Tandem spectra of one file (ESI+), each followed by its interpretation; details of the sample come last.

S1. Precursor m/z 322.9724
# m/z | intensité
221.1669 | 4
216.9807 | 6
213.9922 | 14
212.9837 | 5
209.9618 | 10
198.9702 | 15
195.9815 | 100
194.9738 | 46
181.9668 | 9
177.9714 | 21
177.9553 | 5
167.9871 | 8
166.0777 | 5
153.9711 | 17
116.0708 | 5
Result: Likely inorganic or metal-containing ion. Retention 136 s.

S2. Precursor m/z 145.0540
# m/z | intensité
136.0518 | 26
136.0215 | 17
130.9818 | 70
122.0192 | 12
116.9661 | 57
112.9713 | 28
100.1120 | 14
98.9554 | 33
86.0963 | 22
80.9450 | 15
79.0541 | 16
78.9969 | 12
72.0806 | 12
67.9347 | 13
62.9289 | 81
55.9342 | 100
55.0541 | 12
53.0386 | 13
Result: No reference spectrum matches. No formula scored well. Fragments with one fitting formula: 79.0541 C6H7+, 72.0806 C4H10N+, 55.0541 C4H7+, 53.0386 C4H5+. Retention 120 s.

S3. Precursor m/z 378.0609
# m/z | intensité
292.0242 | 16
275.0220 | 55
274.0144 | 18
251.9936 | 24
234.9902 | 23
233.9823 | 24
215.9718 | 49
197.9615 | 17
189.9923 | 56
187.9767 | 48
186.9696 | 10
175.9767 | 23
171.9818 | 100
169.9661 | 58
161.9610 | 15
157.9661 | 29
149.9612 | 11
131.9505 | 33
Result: Likely inorganic or metal-containing ion. Retention 113 s.

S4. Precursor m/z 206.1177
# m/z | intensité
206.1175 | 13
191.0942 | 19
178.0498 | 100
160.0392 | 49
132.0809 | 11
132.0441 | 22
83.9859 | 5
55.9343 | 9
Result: Best ion formula, uncertain: C12H16NO2+. May be an in-source fragment. Some main peaks are unassigned, so the spectrum may be mixed. Retention 136 s.

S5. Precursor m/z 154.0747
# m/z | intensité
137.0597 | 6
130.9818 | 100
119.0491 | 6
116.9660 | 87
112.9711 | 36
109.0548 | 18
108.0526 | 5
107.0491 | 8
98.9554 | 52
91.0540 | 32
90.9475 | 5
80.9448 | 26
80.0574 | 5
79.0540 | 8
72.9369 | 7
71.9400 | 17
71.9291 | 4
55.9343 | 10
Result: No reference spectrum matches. No formula scored well. Fragments with one fitting formula: 107.0491 C7H7O+, 91.0540 C7H7+, 79.0540 C6H7+. Retention 127 s.

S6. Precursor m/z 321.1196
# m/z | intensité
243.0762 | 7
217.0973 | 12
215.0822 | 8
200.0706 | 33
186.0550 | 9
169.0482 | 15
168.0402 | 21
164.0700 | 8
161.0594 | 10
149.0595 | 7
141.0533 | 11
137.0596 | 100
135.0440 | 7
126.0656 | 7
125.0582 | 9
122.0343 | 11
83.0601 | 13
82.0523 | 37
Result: Best ion formula, uncertain: C14H17N4O5+. Retention 110 s.
Peak assignments: 243.0762 = C13H11N2O3+ (CH6N2O2 lost); 217.0973 = C12H13N2O2+; 200.0706 = C12H10NO2+; 186.0550 = C11H8NO2+; 169.0482 = C6H7N3O3+•; 168.0402 = C6H6N3O3+; 164.0700 = C9H10NO2+; 161.0594 = C10H9O2+; 149.0595 = C9H9O2+; 141.0533 = C5H7N3O2+•; 137.0596 = C8H9O2+; 135.0440 = C8H7O2+; 126.0656 = C5H8N3O+; 122.0343 = C5H4N3O+; 83.0601 = C4H7N2+

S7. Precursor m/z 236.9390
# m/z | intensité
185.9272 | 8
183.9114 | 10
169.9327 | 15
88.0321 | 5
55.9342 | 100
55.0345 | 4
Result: Likely inorganic or metal-containing ion. Retention 132 s.

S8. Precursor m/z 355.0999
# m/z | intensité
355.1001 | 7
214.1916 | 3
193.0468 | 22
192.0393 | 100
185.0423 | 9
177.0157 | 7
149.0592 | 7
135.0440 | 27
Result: [M+Na]+ of C14H20O9; a weak lead is Leonuriside A, COc1cc(O)cc(OC)c1OC1OC(CO)C(O)C(O)C1O or something close to it. Likely class: Organooxygen compounds. Retention 128 s.
Candidates for C14H20O9 [M+Na]+, with the chance of each: 0.13 Leonuriside A, COc1cc(O)cc(OC)c1OC1OC(CO)C(O)C(O)C1O; 0.04 Koaburaside, COc1cc(OC2OC(CO)C(O)C(O)C2O)cc(OC)c1O; 0.04 COc1ccc(O)c(OC2OC(CO)C(O)C(O)C2O)c1OC; 0.79 none of these
Peak assignments: 355.1001 = C14H20NaO9+ precursor; 193.0468 = C8H10NaO4+; 192.0393 = C8H9NaO4+•; 185.0423 = C6H10NaO5+; 177.0157 = C7H6NaO4+; 149.0592 = C9H9O2+; 135.0440 = C8H7O2+

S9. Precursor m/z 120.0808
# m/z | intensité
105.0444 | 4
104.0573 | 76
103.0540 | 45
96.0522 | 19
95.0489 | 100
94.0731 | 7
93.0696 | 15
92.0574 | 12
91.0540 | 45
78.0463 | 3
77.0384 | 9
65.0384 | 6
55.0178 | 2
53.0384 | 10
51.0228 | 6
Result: Ion formula C8H10N+; adduct and structure open. A better scan would help confirm this. Some main peaks are unassigned, so the spectrum may be mixed. Retention 117 s.

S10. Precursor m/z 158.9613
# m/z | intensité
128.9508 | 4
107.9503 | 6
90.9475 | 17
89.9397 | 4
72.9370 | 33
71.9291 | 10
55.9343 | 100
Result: Likely inorganic or metal-containing ion. Retention 119 s.

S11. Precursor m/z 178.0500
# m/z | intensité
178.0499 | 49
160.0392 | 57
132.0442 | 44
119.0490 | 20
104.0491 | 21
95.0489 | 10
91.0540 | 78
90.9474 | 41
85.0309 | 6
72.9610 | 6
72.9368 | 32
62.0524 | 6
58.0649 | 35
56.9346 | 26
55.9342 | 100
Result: Ion formula C9H8NO3+; adduct and structure open. Retention 135 s.

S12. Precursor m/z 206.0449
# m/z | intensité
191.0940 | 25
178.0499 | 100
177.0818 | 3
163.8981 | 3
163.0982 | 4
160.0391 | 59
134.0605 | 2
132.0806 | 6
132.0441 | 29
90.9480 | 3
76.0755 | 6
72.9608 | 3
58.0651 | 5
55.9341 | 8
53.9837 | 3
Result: [M+H]+ of C10H7NO4; best candidate, uncertain: xanthurenic acid, O=C(O)c1cc(O)c2cccc(O)c2n1. Retention 135 s.
Candidates for C10H7NO4 [M+H]+, with the chance of each: 0.63 xanthurenic acid, O=C(O)c1cc(O)c2cccc(O)c2n1; 0.04 6-hydroxykynurenic acid, O=C(O)c1cc(=O)c2cc(O)ccc2[nH]1; 0.33 none of these
Peak assignments: 178.0499 = C9H8NO3+ (CO lost); 160.0391 = C9H6NO2+ (CH2O2 lost); 132.0441 = C8H6NO+ (C2H2O3 lost)

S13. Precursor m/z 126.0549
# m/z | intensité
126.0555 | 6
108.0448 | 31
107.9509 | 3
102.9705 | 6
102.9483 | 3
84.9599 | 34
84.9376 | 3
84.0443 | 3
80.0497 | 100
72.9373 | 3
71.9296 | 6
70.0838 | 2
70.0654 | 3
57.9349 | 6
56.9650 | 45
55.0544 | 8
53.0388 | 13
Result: Likely formula C6H7NO2 ([M+H]+, ion C6H8NO2+). Retention 122 s.
Peak assignments: 126.0555 = C6H8NO2+ precursor; 108.0448 = C6H6NO+ (H2O lost); 80.0497 = C5H6N+ (CH2O2 lost); 55.0544 = C4H7+ (C2HNO2 lost); 53.0388 = C4H5+ (C2H3NO2 lost)

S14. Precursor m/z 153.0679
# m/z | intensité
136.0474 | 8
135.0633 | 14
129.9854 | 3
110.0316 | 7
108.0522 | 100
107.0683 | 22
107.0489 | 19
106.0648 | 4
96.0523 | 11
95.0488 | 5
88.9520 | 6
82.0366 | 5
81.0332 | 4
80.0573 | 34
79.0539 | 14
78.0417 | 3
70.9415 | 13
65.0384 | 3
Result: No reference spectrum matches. No formula scored well. Fragments with one fitting formula: 79.0539 C6H7+. Retention 127 s.

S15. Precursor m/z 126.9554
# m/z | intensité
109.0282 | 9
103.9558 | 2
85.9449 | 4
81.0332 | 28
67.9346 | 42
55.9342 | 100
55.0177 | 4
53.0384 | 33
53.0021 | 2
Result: Likely inorganic or metal-containing ion. A better scan would help confirm this. Retention 123 s.

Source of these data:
Source: Piper
Mass spectrometer: Orbitrap ID-X
Preparation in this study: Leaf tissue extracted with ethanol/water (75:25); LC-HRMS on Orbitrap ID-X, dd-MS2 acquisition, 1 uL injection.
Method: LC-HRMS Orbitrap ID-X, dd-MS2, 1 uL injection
Material: leaf
Extract: ethanol/water 75:25
Data set: Piper Plants LC-HRMS Screening
